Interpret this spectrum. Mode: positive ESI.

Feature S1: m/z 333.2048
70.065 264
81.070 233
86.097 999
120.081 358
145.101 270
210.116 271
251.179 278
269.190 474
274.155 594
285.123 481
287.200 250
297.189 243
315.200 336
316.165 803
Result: Precursor loses CH2O2 to 287.200, CH2O2 + H2O to 269.190. Fragments with one fitting formula: 145.101 C11H13+, 120.081 C8H10N+, 86.097 C5H12N+, 81.070 C6H9+, 70.065 C4H8N+. No confident formula. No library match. RT 2.6 min.

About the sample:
Organism: Mus musculus
MS platform: Q Exactive
This injection: medium: high-fat diet; time: age 10.5 weeks; health: healthy; method: RPLC positive mode Q Exactive; genotype: Ldlr knockout; material: feces; treatment: air (control)
Data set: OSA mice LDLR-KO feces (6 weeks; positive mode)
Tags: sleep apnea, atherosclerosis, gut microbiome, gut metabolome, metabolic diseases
